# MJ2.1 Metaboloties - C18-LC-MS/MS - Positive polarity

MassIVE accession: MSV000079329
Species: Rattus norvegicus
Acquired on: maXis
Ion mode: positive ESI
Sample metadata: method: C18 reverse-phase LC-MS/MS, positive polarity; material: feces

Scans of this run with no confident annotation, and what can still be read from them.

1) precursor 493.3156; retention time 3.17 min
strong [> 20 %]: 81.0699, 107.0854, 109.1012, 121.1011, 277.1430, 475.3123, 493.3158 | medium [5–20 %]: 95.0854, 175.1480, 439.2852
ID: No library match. No formula scored well. Precursor loses 3 H2O to 439.2852. By mass alone: 121.1011 C9H13+, 109.1012 C8H13+, 107.0854 C8H11+, 95.0854 C7H11+, 81.0699 C6H9+.

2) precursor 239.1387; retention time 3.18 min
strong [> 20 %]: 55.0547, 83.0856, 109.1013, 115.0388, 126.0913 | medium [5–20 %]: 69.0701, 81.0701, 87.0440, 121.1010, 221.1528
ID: Tentative composition C12H19N2O3+.
Fragment ions: 126.0913 = C7H12NO+ | 121.1010 = C9H13+ | 115.0388 = C5H7O3+ | 109.1013 = C8H13+ | 87.0440 = C4H7O2+ | 83.0856 = C6H11+ | 81.0701 = C6H9+ | 69.0701 = C5H9+ | 55.0547 = C4H7+

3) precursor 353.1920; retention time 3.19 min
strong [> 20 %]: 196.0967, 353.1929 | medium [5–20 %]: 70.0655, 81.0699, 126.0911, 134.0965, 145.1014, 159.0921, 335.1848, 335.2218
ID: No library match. Formula candidates: C14H29N2O8+ (74% of fragment height). By mass alone: 145.1014 C11H13+, 134.0965 C9H12N+, 126.0911 C7H12NO+, 81.0699 C6H9+, 70.0655 C4H8N+.

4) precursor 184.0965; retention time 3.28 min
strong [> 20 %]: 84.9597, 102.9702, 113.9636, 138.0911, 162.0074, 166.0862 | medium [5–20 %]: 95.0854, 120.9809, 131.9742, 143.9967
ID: C9H14NO3+; most likely C9H13NO3 as [M+H]+. No structure assigned. Some main peaks are unassigned, so the spectrum may be mixed.

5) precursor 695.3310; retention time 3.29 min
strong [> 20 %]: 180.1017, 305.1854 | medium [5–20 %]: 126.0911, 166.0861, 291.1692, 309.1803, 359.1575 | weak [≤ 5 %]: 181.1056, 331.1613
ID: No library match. Formula candidates: C41H47N2O8+ (81% of fragment height). By mass alone: 126.0911 C7H12NO+.

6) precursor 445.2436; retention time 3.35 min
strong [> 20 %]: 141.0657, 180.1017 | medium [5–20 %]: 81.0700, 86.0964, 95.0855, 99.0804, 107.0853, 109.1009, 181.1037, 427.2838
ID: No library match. Formula candidates: C23H33N4O5+ (88% of fragment height). By mass alone: 141.0657 C6H9N2O2+, 109.1009 C8H13+, 107.0853 C8H11+, 99.0804 C6H11O+, 95.0855 C7H11+, 86.0964 C5H12N+, 81.0700 C6H9+.

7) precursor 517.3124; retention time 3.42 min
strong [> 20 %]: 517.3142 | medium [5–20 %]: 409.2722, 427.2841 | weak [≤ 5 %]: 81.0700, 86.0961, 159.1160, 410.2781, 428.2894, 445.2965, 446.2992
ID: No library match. No formula scored well. By mass alone: 86.0961 C5H12N+, 81.0700 C6H9+. Possible markers: 86.0961 (leucine or isoleucine immonium).

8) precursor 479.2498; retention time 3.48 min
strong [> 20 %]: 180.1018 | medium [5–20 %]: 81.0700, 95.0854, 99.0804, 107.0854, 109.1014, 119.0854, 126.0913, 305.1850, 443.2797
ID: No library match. Formula candidates: C23H35N4O7+ (91% of fragment height). By mass alone: 126.0913 C7H12NO+, 119.0854 C9H11+, 109.1014 C8H13+, 107.0854 C8H11+, 99.0804 C6H11O+, 95.0854 C7H11+, 81.0700 C6H9+.

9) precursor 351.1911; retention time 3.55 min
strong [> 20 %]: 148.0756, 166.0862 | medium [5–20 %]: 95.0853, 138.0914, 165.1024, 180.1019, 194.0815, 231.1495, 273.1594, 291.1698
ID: Tentative composition C18H27N2O5+.
Fragment ions: 291.1698 = C16H23N2O3+ (C2H4O2 lost) | 273.1594 = C16H21N2O2+ (C2H6O3 lost) | 231.1495 = C14H19N2O+ | 194.0815 = C10H12NO3+ | 180.1019 = C10H14NO2+ | 166.0862 = C9H12NO2+ | 165.1024 = C9H13N2O+ | 148.0756 = C9H10NO+ | 138.0914 = C8H12NO+ | 95.0853 = C7H11+

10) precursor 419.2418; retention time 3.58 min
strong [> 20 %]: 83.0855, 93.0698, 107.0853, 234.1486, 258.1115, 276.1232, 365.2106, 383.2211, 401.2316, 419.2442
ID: Ion formula C24H35O6+; adduct and structure open. Likely class: Steroids and steroid derivatives.
Fragment ions: 419.2442 = C24H35O6+ (precursor) | 401.2316 = C24H33O5+ (H2O lost) | 383.2211 = C24H31O4+ (2 H2O lost) | 365.2106 = C24H29O3+ (3 H2O lost) | 107.0853 = C8H11+ | 93.0698 = C7H9+ | 83.0855 = C6H11+

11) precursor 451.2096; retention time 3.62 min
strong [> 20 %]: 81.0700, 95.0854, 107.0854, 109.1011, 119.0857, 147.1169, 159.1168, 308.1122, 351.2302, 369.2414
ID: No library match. No formula scored well. By mass alone: 159.1168 C12H15+, 147.1169 C11H15+, 119.0857 C9H11+, 109.1011 C8H13+, 107.0854 C8H11+, 95.0854 C7H11+, 81.0700 C6H9+.

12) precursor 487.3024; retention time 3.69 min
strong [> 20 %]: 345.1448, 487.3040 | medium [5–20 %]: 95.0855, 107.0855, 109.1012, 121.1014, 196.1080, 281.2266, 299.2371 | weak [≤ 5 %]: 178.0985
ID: Ion formula C25H39N6O4+; adduct and structure open. This scan alone may not settle the call.
Fragment ions: 487.3040 = C25H39N6O4+ (precursor) | 299.2371 = C21H31O+ | 281.2266 = C21H29+ | 196.1080 = C9H14N3O2+ | 178.0985 = C11H14O2+• | 121.1014 = C9H13+ | 109.1012 = C8H13+ | 107.0855 = C8H11+ | 95.0855 = C7H11+

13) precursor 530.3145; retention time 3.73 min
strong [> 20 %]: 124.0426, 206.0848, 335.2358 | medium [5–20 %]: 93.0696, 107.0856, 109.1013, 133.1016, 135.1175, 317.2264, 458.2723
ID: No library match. Formula candidates: C27H48NO7S+ (88% of fragment height). If right, neutral C27H47NO7S, [M+H]+. If C27H48NO7S+: fragments: 458.2723 C27H40NO3S+, 335.2358 C24H31O+, 317.2264 C24H29+, 206.0848 C8H16NO3S+, 135.1175 C10H15+, 133.1016 C10H13+, 124.0426 C3H10NO2S+, 109.1013 C8H13+, 107.0856 C8H11+, 93.0696 C7H9+.

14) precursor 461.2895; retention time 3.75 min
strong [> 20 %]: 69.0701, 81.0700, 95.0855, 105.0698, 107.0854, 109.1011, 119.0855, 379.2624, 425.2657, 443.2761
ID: Ion formula C27H41O6+; adduct and structure open.
Ranked candidates for C27H40O6 [M+H]+: Lucidenic acid N, CC(CCC(=O)O)C1CC(=O)C2(C)C3=C(C(=O)CC12C)C1(C)CCC(O)C(C)(C)C1CC3O: 13% | not listed: 87%
Fragment ions: 379.2624 = C26H35O2+ (CH6O4 lost) | 119.0855 = C9H11+ | 109.1011 = C8H13+ | 107.0854 = C8H11+ | 105.0698 = C8H9+ | 95.0855 = C7H11+ | 81.0700 = C6H9+ | 69.0701 = C5H9+

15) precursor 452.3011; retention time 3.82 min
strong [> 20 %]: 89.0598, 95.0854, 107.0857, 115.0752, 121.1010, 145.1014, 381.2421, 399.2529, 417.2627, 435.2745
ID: Tentative composition C25H42NO6+.
Fragment ions: 435.2745 = C25H39O6+ (NH3 lost) | 417.2627 = C25H37O5+ (H2O + NH3 lost) | 399.2529 = C25H35O4+ (2 H2O + NH3 lost) | 381.2421 = C25H33O3+ (H9NO3 lost) | 145.1014 = C11H13+ | 121.1010 = C9H13+ | 115.0752 = C6H11O2+ | 107.0857 = C8H11+ | 95.0854 = C7H11+

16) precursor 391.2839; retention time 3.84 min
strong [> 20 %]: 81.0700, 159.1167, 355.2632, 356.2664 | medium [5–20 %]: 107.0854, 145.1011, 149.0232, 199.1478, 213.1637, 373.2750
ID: C24H39O4+; most likely C24H38O4 as [M+H]+. No structure assigned. Likely class: Steroids and steroid derivatives.
Ranked candidates for C24H38O4 [M+H]+: 3beta,6beta-Dihydroxychol-4-en-24-oic Acid, CC(CCC(=O)O)C1CCC2C3CC(O)C4=CC(O)CCC4(C)C3CCC12C: 6% | 3beta,7beta-Dihydroxychol-5-en-24-oic Acid, CC(CCC(=O)O)C1CCC2C3C(O)C=C4CC(O)CCC4(C)C3CCC12C: 6% | not listed: 88%
Fragment ions: 373.2750 = C24H37O3+ (H2O lost) | 355.2632 = C24H35O2+ (2 H2O lost) | 213.1637 = C16H21+ | 199.1478 = C15H19+ | 159.1167 = C12H15+ | 149.0232 = C8H5O3+ | 145.1011 = C11H13+ | 107.0854 = C8H11+ | 81.0700 = C6H9+

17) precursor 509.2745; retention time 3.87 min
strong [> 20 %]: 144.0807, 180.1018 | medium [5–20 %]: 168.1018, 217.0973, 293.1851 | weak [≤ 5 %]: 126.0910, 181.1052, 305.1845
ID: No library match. Formula candidates: C28H37N4O5+ (94% of fragment height). By mass alone: 144.0807 C10H10N+.

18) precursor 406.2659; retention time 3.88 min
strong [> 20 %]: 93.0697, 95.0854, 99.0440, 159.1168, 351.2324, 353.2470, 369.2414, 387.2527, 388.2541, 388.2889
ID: C24H37O5+; most likely C24H36O5 as [M+H]+. No structure assigned. What was isolated is the M+1 isotope of that ion.

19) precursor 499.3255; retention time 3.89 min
strong [> 20 %]: 409.2730, 427.2837, 428.2867, 445.2943 | medium [5–20 %]: 95.0854, 113.0961, 195.1168, 251.1794, 363.2686, 410.2753
ID: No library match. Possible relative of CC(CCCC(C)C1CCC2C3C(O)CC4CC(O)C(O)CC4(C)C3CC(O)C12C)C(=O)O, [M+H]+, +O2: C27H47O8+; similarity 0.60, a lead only. Formula candidates: C27H47O8+ (79% of fragment height). If C27H47O8+: main product ions: 445.2943 C27H41O5+, 427.2837 C27H39O4+, 409.2730 C27H37O3+, 363.2686 C26H35O+, 251.1794 C19H23+, 195.1168 C15H15+, 113.0961 C7H13O+, 95.0854 C7H11+. Precursor loses 3 H2O to 445.2943.

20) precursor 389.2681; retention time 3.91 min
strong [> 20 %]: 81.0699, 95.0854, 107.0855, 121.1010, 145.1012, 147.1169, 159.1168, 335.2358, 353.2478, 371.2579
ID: [M+H-2H2O]+ of C24H40O6; probably CC(CCC(=O)O)C1CCC2C3C(O)C(O)C4CC(O)CCC4(C)C3CC(O)C12C or a near isomer. Likely class: Steroids and steroid derivatives.
Ranked candidates: 3beta,7alpha,12alpha-Trihydroxychol-5-en-24-oic Acid, CC(CCC(=O)O)C1CCC2C3C(O)C=C4CC(O)CCC4(C)C3CC(O)C12C as [M+H-H2O]+: 11% | CC(CCC(=O)O)C1CCC2C3C(O)C(O)C4CC(O)CCC4(C)C3CC(O)C12C as [M+H-2H2O]+: 5% | CC(CCC(=O)O)C1CCC2C3C(=O)C(O)C4CC(O)CCC4(C)C3CCC12C as [M+H-H2O]+: 4% | not listed: 80%
Fragment ions: 371.2579 = C24H35O3+ (H2O lost) | 353.2478 = C24H33O2+ (2 H2O lost) | 335.2358 = C24H31O+ (3 H2O lost) | 159.1168 = C12H15+ | 147.1169 = C11H15+ | 145.1012 = C11H13+ | 121.1010 = C9H13+ | 107.0855 = C8H11+ | 95.0854 = C7H11+ | 81.0699 = C6H9+

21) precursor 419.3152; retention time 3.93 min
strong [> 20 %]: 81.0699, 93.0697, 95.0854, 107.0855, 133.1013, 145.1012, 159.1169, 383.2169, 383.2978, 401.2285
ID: Ion formula C26H43O4+; adduct and structure open.
Ranked candidates for C26H42O4 [M+H]+: Maxacalcitol, C=C1C(=CC=C2CCCC3(C)C2CCC3C(C)OCCC(C)(C)O)CC(O)CC1O: 20% | 24-northornasterol A, CC(C)C(=O)CC(C)(O)C1CCC2C3CC(O)C4CC(O)CCC4(C)C3=CCC21C: 5% | not listed: 75%
Fragment ions: 159.1169 = C12H15+ | 145.1012 = C11H13+ | 133.1013 = C10H13+ | 107.0855 = C8H11+ | 95.0854 = C7H11+ | 93.0697 = C7H9+ | 81.0699 = C6H9+

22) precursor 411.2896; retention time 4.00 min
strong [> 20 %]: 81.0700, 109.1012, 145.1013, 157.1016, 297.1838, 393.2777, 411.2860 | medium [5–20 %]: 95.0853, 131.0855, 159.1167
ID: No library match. No formula scored well. By mass alone: 159.1167 C12H15+, 157.1016 C12H13+, 145.1013 C11H13+, 131.0855 C10H11+, 109.1012 C8H13+, 95.0853 C7H11+, 81.0700 C6H9+.

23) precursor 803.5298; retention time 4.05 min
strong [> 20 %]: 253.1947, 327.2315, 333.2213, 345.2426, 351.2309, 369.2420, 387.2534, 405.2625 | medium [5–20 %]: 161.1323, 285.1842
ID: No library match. No formula scored well. By mass alone: 161.1323 C12H17+.

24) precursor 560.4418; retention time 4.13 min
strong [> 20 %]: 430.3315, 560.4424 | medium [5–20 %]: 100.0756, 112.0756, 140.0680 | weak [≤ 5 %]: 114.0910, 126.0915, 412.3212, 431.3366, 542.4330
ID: C33H58N3O4+; most likely C33H57N3O4 as [M+H]+. No structure assigned.
Ranked candidates for C33H57N3O4 [M+H]+: CC(=O)NCCCCNCCCNC(=O)CC=C(C)C1CCC2C3C(O)CC4CC(O)CCC4(C)C3CCC12C (in silico): 17% | not listed: 83%
Fragment ions: 560.4424 = C33H58N3O4+ (precursor) | 542.4330 = C33H56N3O3+ (H2O lost) | 430.3315 = C27H44NO3+ | 412.3212 = C27H42NO2+ | 126.0915 = C7H12NO+ | 114.0910 = C6H12NO+ | 112.0756 = C6H10NO+ | 100.0756 = C5H10NO+

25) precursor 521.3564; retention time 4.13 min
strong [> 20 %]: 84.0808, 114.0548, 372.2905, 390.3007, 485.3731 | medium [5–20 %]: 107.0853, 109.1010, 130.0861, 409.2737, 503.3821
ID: Tentative composition C29H49N2O6+. This scan alone may not settle the call.
Fragment ions: 409.2737 = C27H37O3+ | 390.3007 = C24H40NO3+ | 372.2905 = C24H38NO2+ | 130.0861 = C6H12NO2+ | 114.0548 = C5H8NO2+ | 109.1010 = C8H13+ | 107.0853 = C8H11+ | 84.0808 = C5H10N+

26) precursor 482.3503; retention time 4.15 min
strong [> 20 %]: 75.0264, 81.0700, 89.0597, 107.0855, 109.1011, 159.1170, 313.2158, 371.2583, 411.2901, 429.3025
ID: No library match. No formula scored well. By mass alone: 159.1170 C12H15+, 109.1011 C8H13+, 107.0855 C8H11+, 89.0597 C4H9O2+, 81.0700 C6H9+. Possible markers: 89.0597 (polyethylene glycol unit).

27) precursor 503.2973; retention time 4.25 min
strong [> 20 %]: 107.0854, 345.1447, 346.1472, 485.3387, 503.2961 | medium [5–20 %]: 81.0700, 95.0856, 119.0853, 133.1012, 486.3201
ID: Tentative composition C27H44NaO7+. This scan alone may not settle the call.

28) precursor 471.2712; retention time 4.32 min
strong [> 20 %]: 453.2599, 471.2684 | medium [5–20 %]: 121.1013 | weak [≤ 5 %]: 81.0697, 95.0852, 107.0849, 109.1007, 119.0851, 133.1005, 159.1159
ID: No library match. Formula candidates: C26H40NaO6+ (86% of fragment height); C23H39N2O8+ (86% of fragment height). If right, neutral C26H40O6, [M+Na]+. If C26H40NaO6+: peaks explained: 453.2599 C26H38NaO5+, 159.1159 C12H15+, 133.1005 C10H13+, 121.1013 C9H13+, 119.0851 C9H11+, 109.1007 C8H13+, 107.0849 C8H11+, 95.0852 C7H11+, 81.0697 C6H9+. Precursor loses H2O to 453.2599.

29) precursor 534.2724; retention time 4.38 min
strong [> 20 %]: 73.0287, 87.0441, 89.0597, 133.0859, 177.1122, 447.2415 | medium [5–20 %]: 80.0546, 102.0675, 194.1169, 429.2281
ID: Tentative composition C25H44NO9S+.
Fragment ions: 447.2415 = C22H39O7S+ (C3H5NO2 lost) | 429.2281 = C25H33O6+ | 194.1169 = C11H16NO2+ | 177.1122 = C8H17O4+ | 133.0859 = C6H13O3+ | 89.0597 = C4H9O2+ | 87.0441 = C4H7O2+ | 73.0287 = C3H5O2+

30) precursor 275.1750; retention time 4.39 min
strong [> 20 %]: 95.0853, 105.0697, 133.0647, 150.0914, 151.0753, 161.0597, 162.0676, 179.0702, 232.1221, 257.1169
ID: Ion formula C16H23N2O2+; adduct and structure open. This scan alone may not settle the call.
Fragment ions: 162.0676 = C10H10O2+• | 161.0597 = C10H9O2+ | 151.0753 = C9H11O2+ | 150.0914 = C9H12NO+ | 133.0647 = C9H9O+ | 105.0697 = C8H9+ | 95.0853 = C7H11+

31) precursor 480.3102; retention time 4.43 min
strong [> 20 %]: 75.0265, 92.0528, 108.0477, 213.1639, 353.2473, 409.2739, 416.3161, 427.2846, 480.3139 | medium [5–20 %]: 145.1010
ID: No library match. No formula scored well. By mass alone: 145.1010 C11H13+.

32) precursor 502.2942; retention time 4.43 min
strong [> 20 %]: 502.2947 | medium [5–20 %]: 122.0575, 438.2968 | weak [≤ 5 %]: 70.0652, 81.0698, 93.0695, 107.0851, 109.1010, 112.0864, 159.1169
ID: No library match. Formula candidates: C24H44N3O6S+ (93% of fragment height). By mass alone: 159.1169 C12H15+, 112.0864 C5H10N3+, 109.1010 C8H13+, 107.0851 C8H11+, 93.0695 C7H9+, 81.0698 C6H9+, 70.0652 C4H8N+. Possible markers: 70.0652 (proline immonium).

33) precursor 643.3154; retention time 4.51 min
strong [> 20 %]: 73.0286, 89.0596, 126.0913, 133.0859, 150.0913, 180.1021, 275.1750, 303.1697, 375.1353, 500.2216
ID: Tentative composition C33H47N4O7S+.
Fragment ions: 500.2216 = C26H34N3O5S+ | 375.1353 = C16H25NO7S+• | 303.1697 = C17H23N2O3+ | 275.1750 = C16H23N2O2+ | 180.1021 = C10H14NO2+ | 150.0913 = C9H12NO+ | 126.0913 = C7H12NO+ | 73.0286 = C3H5O2+

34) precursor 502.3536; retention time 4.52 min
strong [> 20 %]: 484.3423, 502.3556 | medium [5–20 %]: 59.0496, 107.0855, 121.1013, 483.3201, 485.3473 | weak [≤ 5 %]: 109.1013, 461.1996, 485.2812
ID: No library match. Formula candidates: C30H48NO5+ (69% of fragment height). If C30H48NO5+: fragment formulas: 484.3423 C30H46NO4+, 121.1013 C9H13+, 109.1013 C8H13+, 107.0855 C8H11+, 59.0496 C3H7O+. Precursor loses H2O to 484.3423.
